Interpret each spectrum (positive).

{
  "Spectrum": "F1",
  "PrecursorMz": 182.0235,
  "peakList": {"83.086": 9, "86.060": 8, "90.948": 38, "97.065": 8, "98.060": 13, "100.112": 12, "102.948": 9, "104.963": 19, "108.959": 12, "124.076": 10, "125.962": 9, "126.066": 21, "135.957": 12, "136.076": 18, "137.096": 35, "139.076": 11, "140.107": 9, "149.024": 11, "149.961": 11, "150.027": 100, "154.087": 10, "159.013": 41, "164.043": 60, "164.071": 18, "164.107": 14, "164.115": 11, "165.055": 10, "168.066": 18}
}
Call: Probably not a sample metabolite as such: iron adduct ion, FeC4H14O4+. A better scan would help confirm this. Estimated probability 0.88. Retention 10.5 min.

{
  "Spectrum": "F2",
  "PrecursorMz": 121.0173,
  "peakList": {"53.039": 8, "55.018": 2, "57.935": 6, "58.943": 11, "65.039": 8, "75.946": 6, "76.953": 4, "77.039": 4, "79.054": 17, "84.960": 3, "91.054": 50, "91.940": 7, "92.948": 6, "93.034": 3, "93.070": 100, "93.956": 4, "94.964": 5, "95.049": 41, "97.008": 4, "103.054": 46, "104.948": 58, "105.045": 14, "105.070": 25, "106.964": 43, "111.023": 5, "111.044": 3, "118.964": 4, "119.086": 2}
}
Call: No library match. No confident formula. Retention 10.5 min.

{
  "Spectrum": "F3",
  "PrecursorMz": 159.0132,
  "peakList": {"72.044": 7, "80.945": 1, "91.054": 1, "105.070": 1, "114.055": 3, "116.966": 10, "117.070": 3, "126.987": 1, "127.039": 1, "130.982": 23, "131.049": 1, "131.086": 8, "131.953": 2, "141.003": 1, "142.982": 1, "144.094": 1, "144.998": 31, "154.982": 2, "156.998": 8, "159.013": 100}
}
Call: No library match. No confident formula. Precursor loses C2H4 to 130.982, C3H6 to 116.966. Retention 10.6 min.

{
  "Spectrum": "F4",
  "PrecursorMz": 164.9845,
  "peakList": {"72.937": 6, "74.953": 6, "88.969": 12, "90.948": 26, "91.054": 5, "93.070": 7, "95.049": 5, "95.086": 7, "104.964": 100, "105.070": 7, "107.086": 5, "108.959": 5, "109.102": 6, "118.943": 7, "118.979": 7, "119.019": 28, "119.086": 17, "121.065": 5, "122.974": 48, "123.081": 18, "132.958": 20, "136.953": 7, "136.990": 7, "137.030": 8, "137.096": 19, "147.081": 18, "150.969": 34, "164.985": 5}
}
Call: Probably not a sample metabolite as such: iron adduct ion, FeC3H9O4+. A better scan would help confirm this. Estimated probability 0.95. Retention 10.6 min.

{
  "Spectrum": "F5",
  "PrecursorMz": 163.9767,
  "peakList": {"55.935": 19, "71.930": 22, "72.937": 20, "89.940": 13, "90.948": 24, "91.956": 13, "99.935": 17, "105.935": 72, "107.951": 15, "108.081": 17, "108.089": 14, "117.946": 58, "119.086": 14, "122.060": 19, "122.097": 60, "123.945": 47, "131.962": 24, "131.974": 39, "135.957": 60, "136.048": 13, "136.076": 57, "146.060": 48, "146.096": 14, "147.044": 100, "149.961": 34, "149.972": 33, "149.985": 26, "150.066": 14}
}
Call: Likely inorganic or metal-containing ion. Estimated probability 0.80. Retention 10.6 min.

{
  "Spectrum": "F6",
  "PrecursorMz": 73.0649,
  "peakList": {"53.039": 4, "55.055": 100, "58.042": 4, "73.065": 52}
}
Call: C4H9O+; most likely C4H8O as [M+H]+. No structure assigned. Likely class: Organooxygen compounds. Estimated probability 0.95. Retention 10.6 min.
Ranked candidates for C4H8O [M+H]+: Butanone, CCC(C)=O (47%); 2-methylpropanal, CC(C)C=O (11%); something else (42%)
Fragment ions: 55.055 C4H7+ loss of H2O; 73.065 C4H9O+ (precursor)

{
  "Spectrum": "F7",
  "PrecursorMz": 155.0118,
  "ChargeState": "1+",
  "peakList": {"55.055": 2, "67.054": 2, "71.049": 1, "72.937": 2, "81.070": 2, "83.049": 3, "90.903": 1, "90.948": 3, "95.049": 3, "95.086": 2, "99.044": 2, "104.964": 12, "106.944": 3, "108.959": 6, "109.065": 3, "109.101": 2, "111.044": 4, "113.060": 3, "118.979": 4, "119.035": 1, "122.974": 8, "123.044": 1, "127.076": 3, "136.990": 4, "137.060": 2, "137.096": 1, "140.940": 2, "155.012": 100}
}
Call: Probably not a sample metabolite as such: iron adduct ion, FeCH11N2O3+. Estimated probability 0.97. Retention 10.6 min.

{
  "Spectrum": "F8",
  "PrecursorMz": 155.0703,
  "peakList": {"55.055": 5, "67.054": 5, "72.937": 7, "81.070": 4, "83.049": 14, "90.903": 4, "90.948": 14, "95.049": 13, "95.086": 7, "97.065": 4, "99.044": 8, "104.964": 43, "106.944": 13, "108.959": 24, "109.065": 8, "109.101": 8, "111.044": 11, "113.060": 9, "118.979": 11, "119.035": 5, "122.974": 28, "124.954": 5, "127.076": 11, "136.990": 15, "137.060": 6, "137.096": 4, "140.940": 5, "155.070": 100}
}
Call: Tentative composition C8H11O3+. A better scan would help confirm this. Retention 10.6 min.

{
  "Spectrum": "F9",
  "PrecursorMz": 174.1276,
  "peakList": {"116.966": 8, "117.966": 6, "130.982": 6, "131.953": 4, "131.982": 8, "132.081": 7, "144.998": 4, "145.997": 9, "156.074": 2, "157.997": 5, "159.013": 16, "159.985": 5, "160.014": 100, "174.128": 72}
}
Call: Tentative composition C12H16N+. The call may need more than this one scan. Some main peaks are unassigned, so the spectrum may be mixed. Retention 10.6 min.

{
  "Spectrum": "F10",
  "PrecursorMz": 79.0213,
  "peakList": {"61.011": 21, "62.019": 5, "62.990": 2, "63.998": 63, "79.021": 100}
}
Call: C2H6OS, seen as [M+H]+; assigned to Dimethyl sulfoxide, C[S+](C)[O-]. Estimated probability 0.90. Retention 10.6 min.
Ranked candidates for C2H6OS [M+H]+: Dimethyl sulfoxide, C[S+](C)[O-] (90%); something else (10%)
Fragment ions: 61.011 C2H5S+ loss of H2O; 79.021 C2H7OS+ (precursor)

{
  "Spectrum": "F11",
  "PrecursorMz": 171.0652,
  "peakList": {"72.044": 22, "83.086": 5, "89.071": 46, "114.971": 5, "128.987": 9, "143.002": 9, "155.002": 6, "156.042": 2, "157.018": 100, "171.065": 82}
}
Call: Tentative composition C8H11O4+. This ion alone may not settle the call. Some main peaks are unassigned, so the spectrum may be mixed. Retention 10.6 min.

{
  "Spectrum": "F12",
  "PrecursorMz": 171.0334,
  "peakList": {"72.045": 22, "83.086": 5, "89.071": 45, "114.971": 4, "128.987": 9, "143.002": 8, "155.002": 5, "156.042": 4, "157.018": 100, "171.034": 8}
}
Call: Probably not a sample metabolite as such: calcium adduct ion, CaC7H10NNa+. Estimated probability 0.72. Retention 10.6 min.

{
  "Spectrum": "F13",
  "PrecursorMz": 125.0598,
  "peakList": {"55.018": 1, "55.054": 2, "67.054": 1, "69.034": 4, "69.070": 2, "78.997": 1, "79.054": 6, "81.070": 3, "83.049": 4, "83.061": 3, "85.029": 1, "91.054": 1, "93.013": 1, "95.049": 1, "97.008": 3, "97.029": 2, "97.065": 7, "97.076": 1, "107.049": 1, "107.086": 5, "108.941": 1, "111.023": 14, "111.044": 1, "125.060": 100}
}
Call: Composition C7H9O2+; not identified further. Estimated probability 1.00. Retention 10.7 min.
Fragment ions: 55.018 C3H3O+ loss of C4H6O; 55.054 C4H7+ loss of C3H2O2; 67.054 C5H7+ loss of C2H2O2; 69.034 C4H5O+ loss of C3H4O; 69.070 C5H9+ loss of C2O2; 79.054 C6H7+ loss of CH2O2; 81.070 C6H9+ loss of CO2; 83.049 C5H7O+ loss of C2H2O; 85.029 C4H5O2+ loss of C3H4; 95.049 C6H7O+ loss of CH2O; 97.029 C5H5O2+ loss of C2H4; 97.065 C6H9O+ loss of CO; 107.049 C7H7O+ loss of H2O; 111.044 C6H7O2+ loss of CH2; 125.060 C7H9O2+ (precursor)

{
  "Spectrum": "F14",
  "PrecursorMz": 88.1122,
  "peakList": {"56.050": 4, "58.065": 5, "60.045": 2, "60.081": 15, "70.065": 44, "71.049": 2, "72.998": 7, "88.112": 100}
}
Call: C5H14N+; most likely C5H13N as [M+H]+. No structure assigned. Retention 10.7 min.

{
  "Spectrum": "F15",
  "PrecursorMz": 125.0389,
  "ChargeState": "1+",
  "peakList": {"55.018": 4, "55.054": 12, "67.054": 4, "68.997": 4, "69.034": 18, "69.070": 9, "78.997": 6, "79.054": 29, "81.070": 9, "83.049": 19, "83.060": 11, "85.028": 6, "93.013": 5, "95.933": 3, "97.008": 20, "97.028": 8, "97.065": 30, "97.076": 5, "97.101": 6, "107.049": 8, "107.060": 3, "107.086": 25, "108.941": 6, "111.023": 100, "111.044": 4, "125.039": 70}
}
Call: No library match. No confident formula. Precursor loses C2H4 to 97.008. Retention 10.7 min.

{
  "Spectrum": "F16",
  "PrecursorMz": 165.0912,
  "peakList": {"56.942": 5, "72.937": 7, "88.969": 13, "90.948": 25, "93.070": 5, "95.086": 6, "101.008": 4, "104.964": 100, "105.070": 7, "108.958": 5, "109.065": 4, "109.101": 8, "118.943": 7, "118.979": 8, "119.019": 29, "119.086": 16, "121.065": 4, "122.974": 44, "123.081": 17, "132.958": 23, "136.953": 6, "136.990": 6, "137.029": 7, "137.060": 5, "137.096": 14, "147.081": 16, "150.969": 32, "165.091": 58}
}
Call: Tentative composition C10H13O2+. Some main peaks are unassigned, so the spectrum may be mixed. Retention 10.7 min.

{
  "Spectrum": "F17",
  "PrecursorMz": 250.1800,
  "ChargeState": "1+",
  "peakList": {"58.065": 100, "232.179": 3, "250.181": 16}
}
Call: [M+H]+ of C15H23NO2; best candidate, uncertain: N,O-Desmethyltramadol, CN(C)CC1CCCCC1(O)c1cccc(O)c1. Estimated probability 0.56. Retention 10.7 min.
Ranked candidates for C15H23NO2 [M+H]+: N,O-Desmethyltramadol, CN(C)CC1CCCCC1(O)c1cccc(O)c1 (56%); COc1cccc(C2(O)CCCC2CN(C)C)c1 (4%); something else (40%)
Fragment ions: 58.065 C3H8N+; 250.181 C15H24NO2+ (precursor)

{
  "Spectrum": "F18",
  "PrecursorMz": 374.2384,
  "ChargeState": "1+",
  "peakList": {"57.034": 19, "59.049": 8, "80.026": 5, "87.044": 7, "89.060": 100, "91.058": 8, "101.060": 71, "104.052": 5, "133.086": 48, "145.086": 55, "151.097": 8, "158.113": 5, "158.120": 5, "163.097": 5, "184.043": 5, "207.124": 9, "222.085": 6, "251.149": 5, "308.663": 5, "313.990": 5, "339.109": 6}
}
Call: [M+NH4]+ of C15H32O9; a weak lead is 1,3-bis[2-[2-(2-hydroxyethoxy)ethoxy]ethoxy]propan-2-ol, OCCOCCOCCOCC(O)COCCOCCOCCO or something close to it. Likely class: Glycerolipids. Estimated probability 0.50. Retention 10.7 min.
Ranked candidates for C15H32O9 [M+NH4]+: 1,3-bis[2-[2-(2-hydroxyethoxy)ethoxy]ethoxy]propan-2-ol, OCCOCCOCCOCC(O)COCCOCCOCCO (32%); OCCOCCOCC(COCCOCCO)OCCOCCO (7%); OCCOCCOCCOCCOCCOCCOCC(O)CO (4%); something else (57%)
Fragment ions: 57.034 C3H5O+; 59.049 C3H7O+; 87.044 C4H7O2+; 89.060 C4H9O2+; 101.060 C5H9O2+; 133.086 C6H13O3+; 145.086 C7H13O3+; 151.097 C6H15O4+; 163.097 C7H15O4+

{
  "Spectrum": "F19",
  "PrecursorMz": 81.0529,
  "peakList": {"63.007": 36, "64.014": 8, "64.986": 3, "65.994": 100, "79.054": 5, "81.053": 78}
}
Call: Tentative composition C5H6N+. What was isolated is the M+1 isotope of that ion. Retention 10.7 min.

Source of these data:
Mass spectrometer: Q Exactive HF
This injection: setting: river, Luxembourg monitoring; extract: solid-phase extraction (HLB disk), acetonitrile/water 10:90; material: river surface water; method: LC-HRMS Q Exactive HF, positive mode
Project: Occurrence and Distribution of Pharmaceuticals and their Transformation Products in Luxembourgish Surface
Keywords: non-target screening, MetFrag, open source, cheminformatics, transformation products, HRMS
